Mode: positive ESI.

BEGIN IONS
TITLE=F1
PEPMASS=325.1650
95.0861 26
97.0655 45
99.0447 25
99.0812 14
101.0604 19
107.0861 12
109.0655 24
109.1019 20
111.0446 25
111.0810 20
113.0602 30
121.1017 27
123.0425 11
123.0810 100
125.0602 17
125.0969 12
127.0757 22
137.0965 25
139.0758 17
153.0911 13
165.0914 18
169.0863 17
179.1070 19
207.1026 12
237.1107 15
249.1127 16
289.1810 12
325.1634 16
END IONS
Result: Neutral losses: C6H10O4 to 179.1070. Tentative composition C15H26NaO6+. Another ion of the same compound would help confirm this. Estimated probability 0.81. RT = 833 s

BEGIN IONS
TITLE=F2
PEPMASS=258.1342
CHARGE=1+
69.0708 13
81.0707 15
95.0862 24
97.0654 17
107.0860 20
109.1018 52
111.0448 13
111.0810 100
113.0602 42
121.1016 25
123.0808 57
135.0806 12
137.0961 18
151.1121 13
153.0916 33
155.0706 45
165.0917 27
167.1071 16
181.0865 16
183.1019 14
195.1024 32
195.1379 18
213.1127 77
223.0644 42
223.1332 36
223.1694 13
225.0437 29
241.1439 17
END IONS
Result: Neutral losses: CH3NO to 213.1127, C2H5NO2 to 183.1019. Fragment formulas: 213.1127 C11H17O4+, 155.0706 C8H11O3+, 123.0808 C8H11O+, 113.0602 C6H9O2+, 111.0810 C7H11O+, 109.1018 C8H13+. Tentative composition C12H20NO5+. Estimated probability 0.65. RT = 833 s

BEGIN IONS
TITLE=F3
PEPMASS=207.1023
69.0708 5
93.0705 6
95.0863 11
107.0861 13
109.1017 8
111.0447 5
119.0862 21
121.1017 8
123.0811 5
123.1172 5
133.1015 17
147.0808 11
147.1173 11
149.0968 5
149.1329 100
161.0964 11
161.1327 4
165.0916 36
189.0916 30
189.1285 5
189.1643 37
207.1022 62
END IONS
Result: Neutral losses: H2O to 189.0916, C2H2O to 165.0916, CH2O2 to 161.0964, C2H2O3 to 133.1015. Fragments: 189.0916 C12H13O2+, 165.0916 C10H13O2+, 133.1015 C10H13+, 119.0862 C9H11+, 107.0861 C8H11+, 95.0863 C7H11+. Composition C12H15O3+; not identified further. Estimated probability 1.00. RT = 839 s

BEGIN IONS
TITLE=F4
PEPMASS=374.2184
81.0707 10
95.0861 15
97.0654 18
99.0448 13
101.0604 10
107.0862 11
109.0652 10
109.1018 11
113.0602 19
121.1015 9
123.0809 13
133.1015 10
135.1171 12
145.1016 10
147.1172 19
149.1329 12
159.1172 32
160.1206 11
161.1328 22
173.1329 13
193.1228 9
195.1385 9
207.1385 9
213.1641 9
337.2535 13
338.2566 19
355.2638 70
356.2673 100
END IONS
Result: By mass alone: 161.1328 C12H17+, 159.1172 C12H15+, 147.1172 C11H15+, 97.0654 C6H9O+, 95.0861 C7H11+. No confident formula. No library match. RT = 844 s

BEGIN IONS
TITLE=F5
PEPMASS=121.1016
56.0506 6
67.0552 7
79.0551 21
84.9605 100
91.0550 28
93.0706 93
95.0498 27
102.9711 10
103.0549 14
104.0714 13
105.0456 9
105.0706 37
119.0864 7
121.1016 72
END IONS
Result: Neutral losses: C2H4 to 93.0706, C3H6 to 79.0551. Peaks explained: 105.0706 C8H9+, 93.0706 C7H9+, 91.0550 C7H7+, 79.0551 C6H7+, 67.0552 C5H7+. Composition C9H13+; not identified further. Estimated probability 1.00. RT = 845 s.
Ranked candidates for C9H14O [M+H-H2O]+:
- 0.06 2-methylocta-3,5,7-trien-2-ol, C=CC=CC=CC(C)(C)O
- 0.06 nona-3,5,7-trien-2-ol, CC=CC=CC=CC(C)O
- 0.04 2,6-dimethylhept-5-en-3-yn-2-ol, CC(C)=CC#CC(C)(C)O
- 0.84 none of these

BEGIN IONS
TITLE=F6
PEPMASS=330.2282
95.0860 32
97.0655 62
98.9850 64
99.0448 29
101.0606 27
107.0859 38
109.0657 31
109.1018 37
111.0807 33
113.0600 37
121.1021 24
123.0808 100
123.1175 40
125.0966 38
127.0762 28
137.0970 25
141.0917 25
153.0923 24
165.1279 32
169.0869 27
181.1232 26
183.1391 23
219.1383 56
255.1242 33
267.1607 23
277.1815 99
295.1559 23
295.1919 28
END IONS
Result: Neutral losses: H2O + NH3 to 295.1919. Peaks explained: 277.1815 C17H25O3+, 219.1383 C14H19O2+, 123.0808 C8H11O+, 97.0655 C6H9O+. Tentative composition C17H32NO5+. Estimated probability 0.86. RT = 855 s

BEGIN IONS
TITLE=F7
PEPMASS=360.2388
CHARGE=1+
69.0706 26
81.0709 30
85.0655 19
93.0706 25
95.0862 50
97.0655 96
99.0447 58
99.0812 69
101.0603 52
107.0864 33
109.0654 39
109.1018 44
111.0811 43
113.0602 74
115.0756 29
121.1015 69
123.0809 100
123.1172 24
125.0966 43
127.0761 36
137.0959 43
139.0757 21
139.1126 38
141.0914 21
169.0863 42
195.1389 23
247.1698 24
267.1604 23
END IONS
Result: Fragments: 123.0809 C8H11O+, 97.0655 C6H9O+. C18H34NO6+; most likely C18H30O6 as [M+NH4]+. No structure assigned. Estimated probability 0.87. RT = 856 s

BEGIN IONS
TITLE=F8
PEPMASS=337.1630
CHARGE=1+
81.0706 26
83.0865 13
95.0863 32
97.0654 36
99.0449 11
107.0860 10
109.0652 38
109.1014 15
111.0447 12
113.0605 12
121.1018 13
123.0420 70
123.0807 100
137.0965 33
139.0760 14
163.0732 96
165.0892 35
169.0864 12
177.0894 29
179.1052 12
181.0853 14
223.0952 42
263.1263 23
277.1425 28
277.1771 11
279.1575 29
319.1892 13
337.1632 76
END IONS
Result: Neutral losses: C2H4O2 to 277.1425. Fragments: 163.0732 C8H12NaO2+, 123.0807 C8H11O+, 123.0420 C5H8NaO2+. C16H26NaO6+; most likely C16H26O6 as [M+Na]+. No structure assigned. Estimated probability 0.80. RT = 856 s

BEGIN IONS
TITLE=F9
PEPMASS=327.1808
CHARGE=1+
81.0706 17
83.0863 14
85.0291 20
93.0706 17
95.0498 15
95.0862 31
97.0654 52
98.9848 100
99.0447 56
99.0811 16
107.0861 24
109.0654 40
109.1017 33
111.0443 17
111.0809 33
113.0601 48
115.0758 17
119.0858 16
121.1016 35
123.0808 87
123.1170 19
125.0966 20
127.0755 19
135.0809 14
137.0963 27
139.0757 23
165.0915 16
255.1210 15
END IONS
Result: Tentative composition C17H27O6+. Another ion of the same compound would help confirm this. Estimated probability 0.63. RT = 857 s

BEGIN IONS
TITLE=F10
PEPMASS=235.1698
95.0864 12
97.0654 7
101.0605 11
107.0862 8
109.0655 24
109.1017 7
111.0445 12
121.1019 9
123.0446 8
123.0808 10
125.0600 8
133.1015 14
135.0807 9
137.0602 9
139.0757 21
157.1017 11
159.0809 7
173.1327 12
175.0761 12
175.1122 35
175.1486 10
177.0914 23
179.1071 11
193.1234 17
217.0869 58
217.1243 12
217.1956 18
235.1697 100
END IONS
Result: Neutral losses: C3H6 to 193.1234, C4H8 to 179.1071, C2H4O2 to 175.1486. Fragments: 177.0914 C11H13O2+, 175.1122 C12H15O+, 139.0757 C8H11O2+, 109.0655 C7H9O+. C15H23O2+; most likely C15H22O2 as [M+H]+. No structure assigned. Estimated probability 0.72. RT = 857 s

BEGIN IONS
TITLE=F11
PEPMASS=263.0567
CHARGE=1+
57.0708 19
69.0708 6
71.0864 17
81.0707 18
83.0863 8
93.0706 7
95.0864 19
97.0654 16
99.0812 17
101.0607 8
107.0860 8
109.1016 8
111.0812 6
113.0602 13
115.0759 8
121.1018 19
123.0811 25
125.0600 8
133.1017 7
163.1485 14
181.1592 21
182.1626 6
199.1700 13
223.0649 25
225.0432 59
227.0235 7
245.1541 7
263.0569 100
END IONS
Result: Main product ions: 225.0432 C10H10ClN2O2+, 123.0811 C8H11O+. Tentative composition C11H13ClN2NaO2+. Estimated probability 0.58. RT = 866 s.
Ranked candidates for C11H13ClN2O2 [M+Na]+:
- 0.38 N-(6-chloro-3-formyl-2-pyridinyl)-2,2-dimethylpropanamide, CC(C)(C)C(=O)Nc1nc(Cl)ccc1C=O
- 0.62 none of these

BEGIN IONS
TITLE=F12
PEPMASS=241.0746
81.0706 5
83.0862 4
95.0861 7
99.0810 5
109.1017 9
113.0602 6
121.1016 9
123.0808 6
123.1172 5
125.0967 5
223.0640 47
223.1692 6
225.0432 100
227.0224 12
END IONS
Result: Likely siloxane background ion. Estimated probability 0.95. RT = 867 s

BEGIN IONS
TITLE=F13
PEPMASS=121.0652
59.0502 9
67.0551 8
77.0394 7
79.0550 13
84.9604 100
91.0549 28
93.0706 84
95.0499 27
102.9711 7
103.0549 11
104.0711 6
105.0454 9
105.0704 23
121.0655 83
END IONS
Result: Neutral losses: H2O to 103.0549, CO to 93.0706, CH2O to 91.0549, C2H2O to 79.0550. Fragment formulas: 103.0549 C8H7+, 95.0499 C6H7O+, 93.0706 C7H9+, 91.0549 C7H7+, 79.0550 C6H7+, 67.0551 C5H7+. Composition C8H9O+; not identified further. Estimated probability 1.00. RT = 868 s

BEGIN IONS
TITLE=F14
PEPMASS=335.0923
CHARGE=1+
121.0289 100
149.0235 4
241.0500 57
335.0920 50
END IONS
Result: Fragments: 241.0500 C14H9O4+, 149.0235 C8H5O3+, 121.0289 C7H5O2+. C20H15O5+; most likely C20H14O5 as [M+H]+. No structure assigned. Estimated probability 0.84. RT = 871 s.
Ranked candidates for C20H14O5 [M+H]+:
- 0.18 O=C(c1ccc(O)cc1)c1ccc(O)c(C(=O)c2ccc(O)cc2)c1
- 0.05 7-hydroxy-3,3-bis(4-hydroxyphenyl)-2-benzofuran-1-one, O=C1OC(c2ccc(O)cc2)(c2ccc(O)cc2)c2cccc(O)c21
- 0.05 4-hydroxy-3,3-bis(4-hydroxyphenyl)-2-benzofuran-1-one, O=C1OC(c2ccc(O)cc2)(c2ccc(O)cc2)c2c(O)cccc21
- 0.04 O=C(c1ccc(O)cc1)c1cc(O)cc(C(=O)c2ccc(O)cc2)c1
- 0.68 none of these

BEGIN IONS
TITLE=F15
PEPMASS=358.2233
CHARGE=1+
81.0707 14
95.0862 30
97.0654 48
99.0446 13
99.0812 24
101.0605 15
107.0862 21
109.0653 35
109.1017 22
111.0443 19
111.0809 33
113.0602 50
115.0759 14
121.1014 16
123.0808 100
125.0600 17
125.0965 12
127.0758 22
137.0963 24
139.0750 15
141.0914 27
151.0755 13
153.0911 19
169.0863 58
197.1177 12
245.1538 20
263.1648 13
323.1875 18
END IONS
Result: Neutral losses: H2O + NH3 to 323.1875. Fragment formulas: 169.0863 C9H13O3+, 123.0808 C8H11O+. C18H32NO6+; most likely C18H28O6 as [M+NH4]+. No structure assigned. Estimated probability 0.77. RT = 871 s

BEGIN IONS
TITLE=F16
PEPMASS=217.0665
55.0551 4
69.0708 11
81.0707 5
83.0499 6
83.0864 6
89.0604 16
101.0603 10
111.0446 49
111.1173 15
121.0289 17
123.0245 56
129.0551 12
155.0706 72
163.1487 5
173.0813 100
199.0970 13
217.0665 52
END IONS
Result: By mass alone: 101.0603 C5H9O2+, 89.0604 C4H9O2+, 83.0864 C6H11+, 83.0499 C5H7O+, 69.0708 C5H9+. Often a marker: 89.0604 (polyethylene glycol unit); isomers are possible. No confident formula. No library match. RT = 873 s

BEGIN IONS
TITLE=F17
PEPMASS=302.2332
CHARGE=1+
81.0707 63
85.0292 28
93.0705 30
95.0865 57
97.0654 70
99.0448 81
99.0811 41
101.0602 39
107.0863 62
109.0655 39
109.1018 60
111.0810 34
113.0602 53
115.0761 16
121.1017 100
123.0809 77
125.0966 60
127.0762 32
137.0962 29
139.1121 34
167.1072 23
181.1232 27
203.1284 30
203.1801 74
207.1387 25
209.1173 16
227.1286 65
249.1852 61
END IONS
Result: Fragment formulas: 121.1017 C9H13+, 99.0448 C5H7O2+. C16H32NO4+; most likely C16H28O4 as [M+NH4]+. No structure assigned. Estimated probability 0.89. RT = 876 s

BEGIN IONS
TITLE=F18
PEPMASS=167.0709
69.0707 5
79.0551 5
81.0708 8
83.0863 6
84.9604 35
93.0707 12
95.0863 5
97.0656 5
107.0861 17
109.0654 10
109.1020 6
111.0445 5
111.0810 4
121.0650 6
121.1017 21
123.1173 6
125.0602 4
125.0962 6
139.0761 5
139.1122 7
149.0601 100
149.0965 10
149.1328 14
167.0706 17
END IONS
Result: Neutral losses: H2O to 149.0601, C2H2O3 to 93.0707. Main product ions: 149.0601 C9H9O2+, 109.0654 C7H9O+, 93.0707 C7H9+, 81.0708 C6H9+. C9H11O3+; most likely C9H10O3 as [M+H]+. No structure assigned. Estimated probability 0.77. RT = 879 s

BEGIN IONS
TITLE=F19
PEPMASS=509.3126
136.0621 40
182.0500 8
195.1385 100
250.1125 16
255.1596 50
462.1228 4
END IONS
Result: Tentative composition C28H45O8+. Another ion of the same compound would help confirm this. Estimated probability 0.69. RT = 895 s

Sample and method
Source given for the study: C57BL/6
Mass spectrometer: Q-Exactive
Study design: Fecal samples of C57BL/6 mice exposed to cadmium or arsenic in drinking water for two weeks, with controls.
Method: nanoLC Q-Exactive positive DDA
Dataset: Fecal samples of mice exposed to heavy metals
